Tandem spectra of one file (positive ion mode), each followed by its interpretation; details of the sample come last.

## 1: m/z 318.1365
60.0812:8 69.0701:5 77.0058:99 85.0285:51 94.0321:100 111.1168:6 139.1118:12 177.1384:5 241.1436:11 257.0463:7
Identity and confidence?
Ion formula probably C14H24NO5S+. Another ion of the same compound would help confirm this. Confidence 0.57. Elutes at 2.5 min.
Assigned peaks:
- m/z 241.1436 C13H21O4+ (CH3NOS lost)
- m/z 139.1118 C9H15O+
- m/z 111.1168 C8H15+
- m/z 94.0321 C2H8NOS+
- m/z 85.0285 C4H5O2+
- m/z 77.0058 C2H5OS+
- m/z 69.0701 C5H9+
- m/z 60.0812 C3H10N+

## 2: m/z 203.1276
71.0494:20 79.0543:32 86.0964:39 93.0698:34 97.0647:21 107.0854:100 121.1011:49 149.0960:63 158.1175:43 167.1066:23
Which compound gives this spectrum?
Precursor loses 2 H2O to 167.1066, 3 H2O to 149.0960. Fragments with one fitting formula: 158.1175 C8H16NO2+, 97.0647 C6H9O+, 86.0964 C5H12N+, 71.0494 C4H7O+. Possible markers: 86.0964 (leucine or isoleucine immonium). Formula: undetermined. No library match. Elutes at 2.5 min.

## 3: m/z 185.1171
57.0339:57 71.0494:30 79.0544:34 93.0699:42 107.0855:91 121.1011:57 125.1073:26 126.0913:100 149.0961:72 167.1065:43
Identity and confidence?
Likely formula C10H16O3 ([M+H]+, ion C10H17O3+). Confidence 0.78. Elutes at 2.5 min.
Assigned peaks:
- m/z 167.1065 C10H15O2+ (H2O lost)
- m/z 149.0961 C10H13O+ (2 H2O lost)
- m/z 121.1011 C9H13+ (CH2O2 + H2O lost)
- m/z 107.0855 C8H11+ (C2H6O3 lost)
- m/z 93.0699 C7H9+ (C3H8O3 lost)
- m/z 79.0544 C6H7+
- m/z 71.0494 C4H7O+
- m/z 57.0339 C3H5O+

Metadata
Sample origin: Homo sapiens
Instrument: Q Exactive
Method: C18 RP-UHPLC, positive mode, Q Exactive
Material: urine
Dataset: IIN - Seed Urine Data
MassIVE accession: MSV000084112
